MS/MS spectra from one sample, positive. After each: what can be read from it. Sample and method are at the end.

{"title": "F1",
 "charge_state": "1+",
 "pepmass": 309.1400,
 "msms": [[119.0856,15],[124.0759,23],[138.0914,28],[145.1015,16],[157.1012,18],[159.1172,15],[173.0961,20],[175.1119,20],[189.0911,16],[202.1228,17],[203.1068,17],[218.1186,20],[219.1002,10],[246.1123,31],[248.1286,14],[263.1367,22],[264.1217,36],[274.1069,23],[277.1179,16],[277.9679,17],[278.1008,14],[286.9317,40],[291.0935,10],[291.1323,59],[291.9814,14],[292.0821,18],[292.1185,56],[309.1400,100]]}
Reads as calcium adduct ion (CaC12H29O4S+). tR 204 s.

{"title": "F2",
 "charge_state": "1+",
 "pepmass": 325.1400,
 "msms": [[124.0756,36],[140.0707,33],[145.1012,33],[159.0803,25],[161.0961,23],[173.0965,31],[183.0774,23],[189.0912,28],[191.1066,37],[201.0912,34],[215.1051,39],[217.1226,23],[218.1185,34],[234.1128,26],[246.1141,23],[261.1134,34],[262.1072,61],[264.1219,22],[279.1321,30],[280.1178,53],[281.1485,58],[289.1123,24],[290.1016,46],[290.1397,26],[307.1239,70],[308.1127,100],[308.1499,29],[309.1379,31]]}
Reads as calcium adduct ion (CaC12H26N2O4Na+). tR 205 s.

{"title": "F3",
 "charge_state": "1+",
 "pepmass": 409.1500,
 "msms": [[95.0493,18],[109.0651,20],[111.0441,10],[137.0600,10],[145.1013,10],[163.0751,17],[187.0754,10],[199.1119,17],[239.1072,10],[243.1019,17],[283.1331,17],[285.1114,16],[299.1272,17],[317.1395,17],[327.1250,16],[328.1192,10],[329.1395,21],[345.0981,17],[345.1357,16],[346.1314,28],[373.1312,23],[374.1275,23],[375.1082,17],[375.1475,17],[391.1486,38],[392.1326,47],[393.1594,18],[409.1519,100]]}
Likely formula C20H24O9 ([M+H]+, ion C20H25O9+). A better scan would help confirm this. tR 206 s.
Peak assignments: 95.0493 C6H7O+; 109.0651 C7H9O+; 111.0441 C6H7O2+; 137.0600 C8H9O2+; 145.1013 C11H13+; 163.0751 C10H11O2+; 187.0754 C12H11O2+; 199.1119 C14H15O+; 239.1072 C16H15O2+; 243.1019 C15H15O3+; 283.1331 C18H19O3+; 285.1114 C17H17O4+; 299.1272 C18H19O4+; 317.1395 C18H21O5+; 327.1250 C19H19O5+; 329.1395 C19H21O5+; 345.0981 C18H17O7+; 345.1357 C19H21O6+; 375.1082 C19H19O8+; 409.1519 C20H25O9+ precursor

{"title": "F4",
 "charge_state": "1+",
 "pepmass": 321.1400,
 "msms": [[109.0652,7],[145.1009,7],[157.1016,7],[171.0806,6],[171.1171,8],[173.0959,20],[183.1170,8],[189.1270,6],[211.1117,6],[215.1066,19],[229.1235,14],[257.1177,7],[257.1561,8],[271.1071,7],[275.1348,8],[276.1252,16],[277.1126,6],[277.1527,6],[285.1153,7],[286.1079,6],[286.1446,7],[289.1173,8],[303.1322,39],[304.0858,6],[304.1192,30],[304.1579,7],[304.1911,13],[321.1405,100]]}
Reads as metal adduct ion. tR 207 s.

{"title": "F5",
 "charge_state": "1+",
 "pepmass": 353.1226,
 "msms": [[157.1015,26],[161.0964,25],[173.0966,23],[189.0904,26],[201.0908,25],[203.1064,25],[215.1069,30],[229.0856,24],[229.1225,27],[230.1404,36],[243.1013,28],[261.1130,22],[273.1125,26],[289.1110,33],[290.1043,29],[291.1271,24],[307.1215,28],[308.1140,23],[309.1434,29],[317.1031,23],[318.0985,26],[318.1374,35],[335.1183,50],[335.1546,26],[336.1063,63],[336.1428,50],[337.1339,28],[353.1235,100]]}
Tentative composition C17H21O8+. A better scan would help confirm this. tR 208 s.

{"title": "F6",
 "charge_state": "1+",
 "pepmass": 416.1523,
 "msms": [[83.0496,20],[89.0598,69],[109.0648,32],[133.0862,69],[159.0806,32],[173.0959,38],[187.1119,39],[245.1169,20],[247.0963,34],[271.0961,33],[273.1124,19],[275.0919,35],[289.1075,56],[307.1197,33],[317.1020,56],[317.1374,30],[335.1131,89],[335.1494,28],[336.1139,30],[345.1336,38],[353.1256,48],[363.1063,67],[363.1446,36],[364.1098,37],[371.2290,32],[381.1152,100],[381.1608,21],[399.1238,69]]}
Tentative composition C18H26NO10+. A better scan would help confirm this. tR 208 s.
Peak assignments: 83.0496 C5H7O+; 89.0598 C4H9O2+; 109.0648 C7H9O+; 133.0862 C6H13O3+; 159.0806 C11H11O+; 173.0959 C12H13O+; 187.1119 C13H15O+; 245.1169 C15H17O3+; 247.0963 C14H15O4+; 271.0961 C16H15O4+; 273.1124 C16H17O4+; 275.0919 C15H15O5+; 289.1075 C16H17O5+; 307.1197 C16H19O6+; 317.1020 C17H17O6+; 335.1131 C17H19O7+; 353.1256 C17H21O8+; 363.1063 C18H19O8+

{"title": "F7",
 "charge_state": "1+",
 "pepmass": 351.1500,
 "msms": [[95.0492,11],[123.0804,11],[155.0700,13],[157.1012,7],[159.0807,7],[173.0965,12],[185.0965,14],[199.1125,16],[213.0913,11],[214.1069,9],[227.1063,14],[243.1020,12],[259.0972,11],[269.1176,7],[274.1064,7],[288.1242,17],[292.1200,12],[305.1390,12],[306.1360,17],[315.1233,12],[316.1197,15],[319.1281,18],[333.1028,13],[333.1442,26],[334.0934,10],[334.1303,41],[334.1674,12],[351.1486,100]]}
By mass alone: 157.1012 C12H13+. No formula scored well. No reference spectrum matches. tR 208 s.

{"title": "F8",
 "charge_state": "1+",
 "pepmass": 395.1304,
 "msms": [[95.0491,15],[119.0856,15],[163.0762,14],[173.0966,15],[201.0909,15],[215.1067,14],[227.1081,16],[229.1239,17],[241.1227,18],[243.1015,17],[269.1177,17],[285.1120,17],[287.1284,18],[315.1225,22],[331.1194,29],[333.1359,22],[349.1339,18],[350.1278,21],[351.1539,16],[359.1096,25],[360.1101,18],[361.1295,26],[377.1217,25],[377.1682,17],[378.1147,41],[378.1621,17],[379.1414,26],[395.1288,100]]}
Reads as metal adduct ion. tR 209 s.

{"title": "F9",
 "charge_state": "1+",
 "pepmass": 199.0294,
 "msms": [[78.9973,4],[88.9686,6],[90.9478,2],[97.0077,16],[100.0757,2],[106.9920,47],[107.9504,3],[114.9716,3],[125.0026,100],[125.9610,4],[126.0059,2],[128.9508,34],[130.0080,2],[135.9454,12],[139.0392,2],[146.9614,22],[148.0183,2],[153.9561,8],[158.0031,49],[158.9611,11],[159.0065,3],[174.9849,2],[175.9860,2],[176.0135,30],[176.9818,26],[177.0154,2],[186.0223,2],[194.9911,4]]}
Reads as inorganic or metal-containing ion. A better scan would help confirm this. tR 209 s.

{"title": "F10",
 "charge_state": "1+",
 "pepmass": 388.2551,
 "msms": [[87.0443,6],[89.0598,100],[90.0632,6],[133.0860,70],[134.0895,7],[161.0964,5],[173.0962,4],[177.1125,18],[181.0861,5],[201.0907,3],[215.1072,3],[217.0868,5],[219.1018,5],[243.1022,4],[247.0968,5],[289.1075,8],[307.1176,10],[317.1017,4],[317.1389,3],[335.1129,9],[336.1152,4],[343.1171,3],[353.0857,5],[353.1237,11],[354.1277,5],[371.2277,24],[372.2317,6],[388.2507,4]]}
Likely Octaethylene glycol, OCCOCCOCCOCCOCCOCCOCCOCCO (C16H34O9, [M+NH4]+). Class: Organooxygen compounds. tR 210 s.
Peak assignments: 87.0443 C4H7O2+; 89.0598 C4H9O2+ (piece *CCOCCO); 133.0860 C6H13O3+ (piece *CCOCCOCCO); 161.0964 C11H13O+; 173.0962 C12H13O+; 177.1125 C8H17O4+ (piece *CCOCCOCCOCCO); 181.0861 C10H13O3+; 371.2277 C16H35O9+; 388.2507 C16H38NO9+ precursor
Candidates for C16H34O9 [M+NH4]+, with the chance of each: Octaethylene glycol, OCCOCCOCCOCCOCCOCCOCCOCCO: 0.88; not listed: 0.12

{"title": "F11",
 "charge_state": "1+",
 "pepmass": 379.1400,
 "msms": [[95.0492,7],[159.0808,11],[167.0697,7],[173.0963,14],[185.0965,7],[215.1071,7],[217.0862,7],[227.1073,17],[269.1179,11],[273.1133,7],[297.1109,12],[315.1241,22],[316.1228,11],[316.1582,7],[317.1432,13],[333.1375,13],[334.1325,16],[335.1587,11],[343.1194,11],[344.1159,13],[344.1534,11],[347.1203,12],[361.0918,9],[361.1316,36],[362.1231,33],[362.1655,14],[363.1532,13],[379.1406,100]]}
Likely formula C19H22O8 ([M+H]+, ion C19H23O8+). A better scan would help confirm this. tR 210 s.
Peak assignments: 95.0492 C6H7O+; 159.0808 C11H11O+; 167.0697 C9H11O3+; 173.0963 C12H13O+; 185.0965 C13H13O+; 215.1071 C14H15O2+; 217.0862 C13H13O3+; 227.1073 C15H15O2+; 269.1179 C17H17O3+; 273.1133 C16H17O4+; 297.1109 C18H17O4+; 315.1241 C18H19O5+; 343.1194 C19H19O6+; 379.1406 C19H23O8+ precursor

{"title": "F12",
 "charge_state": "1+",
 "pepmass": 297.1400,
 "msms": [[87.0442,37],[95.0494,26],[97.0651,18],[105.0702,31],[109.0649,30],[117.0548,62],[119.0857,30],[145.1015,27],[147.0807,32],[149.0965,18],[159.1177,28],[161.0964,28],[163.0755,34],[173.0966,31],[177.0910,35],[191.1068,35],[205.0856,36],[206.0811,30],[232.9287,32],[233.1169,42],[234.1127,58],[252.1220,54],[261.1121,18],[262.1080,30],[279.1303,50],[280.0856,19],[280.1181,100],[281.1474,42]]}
Reads as calcium adduct ion (CaC11H29O4S+). tR 211 s.

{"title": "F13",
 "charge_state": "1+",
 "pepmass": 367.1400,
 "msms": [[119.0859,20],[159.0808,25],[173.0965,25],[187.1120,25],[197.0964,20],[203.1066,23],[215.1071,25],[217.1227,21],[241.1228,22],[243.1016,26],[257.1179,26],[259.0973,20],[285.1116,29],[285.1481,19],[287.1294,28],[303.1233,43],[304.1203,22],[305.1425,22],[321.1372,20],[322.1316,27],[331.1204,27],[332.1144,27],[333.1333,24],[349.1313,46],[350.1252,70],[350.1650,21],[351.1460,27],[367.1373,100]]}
Reads as calcium adduct ion (CaC15H28O6Na+). tR 211 s.

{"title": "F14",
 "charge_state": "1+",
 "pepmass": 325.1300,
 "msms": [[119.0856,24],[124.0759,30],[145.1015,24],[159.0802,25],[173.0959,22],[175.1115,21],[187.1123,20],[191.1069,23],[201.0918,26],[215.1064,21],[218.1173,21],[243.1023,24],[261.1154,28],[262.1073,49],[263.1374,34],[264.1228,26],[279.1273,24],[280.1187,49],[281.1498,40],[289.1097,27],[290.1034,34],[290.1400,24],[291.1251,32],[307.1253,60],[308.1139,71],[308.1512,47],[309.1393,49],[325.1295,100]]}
Reads as calcium adduct ion (CaC13H23N3O4+). tR 211 s.

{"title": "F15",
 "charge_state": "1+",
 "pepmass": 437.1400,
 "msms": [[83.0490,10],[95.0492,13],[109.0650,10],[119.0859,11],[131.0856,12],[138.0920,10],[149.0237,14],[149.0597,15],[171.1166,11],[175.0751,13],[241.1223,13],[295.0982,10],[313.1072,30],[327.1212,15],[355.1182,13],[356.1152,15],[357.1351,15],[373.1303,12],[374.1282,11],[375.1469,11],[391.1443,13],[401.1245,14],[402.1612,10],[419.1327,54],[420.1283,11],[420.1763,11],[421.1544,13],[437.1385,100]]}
By mass alone: 171.1166 C13H15+, 138.0920 C8H12NO+, 131.0856 C10H11+, 119.0859 C9H11+. Tentative formulas, best first: C23H19F2N4O3+ 0.25. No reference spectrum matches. tR 213 s.

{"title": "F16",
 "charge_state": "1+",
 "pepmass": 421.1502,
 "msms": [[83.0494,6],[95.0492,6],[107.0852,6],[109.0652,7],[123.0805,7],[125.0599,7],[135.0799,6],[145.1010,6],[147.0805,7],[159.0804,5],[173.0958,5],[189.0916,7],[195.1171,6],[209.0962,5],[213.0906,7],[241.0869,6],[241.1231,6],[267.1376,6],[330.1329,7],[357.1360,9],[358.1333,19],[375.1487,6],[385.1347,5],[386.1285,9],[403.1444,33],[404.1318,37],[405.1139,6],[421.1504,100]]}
Tentative composition C21H25O9+. A better scan would help confirm this. tR 213 s.
Peak assignments: 83.0494 C5H7O+; 95.0492 C6H7O+; 107.0852 C8H11+; 109.0652 C7H9O+; 123.0805 C8H11O+; 125.0599 C7H9O2+; 135.0799 C9H11O+; 145.1010 C11H13+; 147.0805 C10H11O+; 159.0804 C11H11O+; 173.0958 C12H13O+; 189.0916 C12H13O2+; 195.1171 C15H15+; 209.0962 C15H13O+; 213.0906 C14H13O2+; 241.0869 C15H13O3+; 241.1231 C16H17O2+; 267.1376 C18H19O2+; 330.1329 C15H22O8+•; 421.1504 C21H25O9+ precursor

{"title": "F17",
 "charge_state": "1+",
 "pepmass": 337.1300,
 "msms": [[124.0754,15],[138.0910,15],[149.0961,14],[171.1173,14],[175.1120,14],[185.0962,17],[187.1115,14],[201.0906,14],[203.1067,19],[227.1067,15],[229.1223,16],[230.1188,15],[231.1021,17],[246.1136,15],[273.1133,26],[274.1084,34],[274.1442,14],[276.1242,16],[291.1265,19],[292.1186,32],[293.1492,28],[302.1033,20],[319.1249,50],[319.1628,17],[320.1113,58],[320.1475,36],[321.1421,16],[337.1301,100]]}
Neutral losses: CH2O2 to 291.1265, CH2O2 + H2O to 273.1133. By mass alone: 171.1173 C13H15+. No formula scored well. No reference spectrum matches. tR 215 s.

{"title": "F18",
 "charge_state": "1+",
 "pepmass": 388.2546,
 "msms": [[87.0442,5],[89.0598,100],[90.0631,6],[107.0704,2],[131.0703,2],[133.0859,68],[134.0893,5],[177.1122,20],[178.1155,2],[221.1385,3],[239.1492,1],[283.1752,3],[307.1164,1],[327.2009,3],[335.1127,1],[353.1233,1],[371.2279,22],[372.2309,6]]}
Likely Octaethylene glycol, OCCOCCOCCOCCOCCOCCOCCOCCO (C16H34O9, [M+NH4]+). Class: Organooxygen compounds. tR 215 s.
Peak assignments: 87.0442 C4H7O2+; 89.0598 C4H9O2+ (piece *CCOCCO); 133.0859 C6H13O3+ (piece *CCOCCOCCO); 177.1122 C8H17O4+ (piece *CCOCCOCCOCCO); 371.2279 C16H35O9+
Candidates for C16H34O9 [M+NH4]+, with the chance of each: Octaethylene glycol, OCCOCCOCCOCCOCCOCCOCCOCCO: 0.90; not listed: 0.10

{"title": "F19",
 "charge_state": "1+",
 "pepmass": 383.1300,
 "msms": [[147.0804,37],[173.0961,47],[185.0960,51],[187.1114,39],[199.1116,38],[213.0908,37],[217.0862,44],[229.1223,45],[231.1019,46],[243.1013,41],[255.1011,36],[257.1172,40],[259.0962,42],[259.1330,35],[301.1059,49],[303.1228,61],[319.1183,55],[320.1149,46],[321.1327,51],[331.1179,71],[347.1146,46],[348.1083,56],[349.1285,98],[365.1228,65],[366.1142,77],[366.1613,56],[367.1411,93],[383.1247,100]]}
Reads as calcium adduct ion (CaC16H27N2O4S+). tR 215 s.

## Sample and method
Source given for the study: environmental samples
Acquired on: Q Exactive
Preparation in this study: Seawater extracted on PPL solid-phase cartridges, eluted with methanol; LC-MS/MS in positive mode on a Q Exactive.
Sample metadata: method: positive mode; material: seawater dissolved organic matter; extract: PPL solid-phase extraction
Data set: Marine DOM Hawaii K-Bay Survey
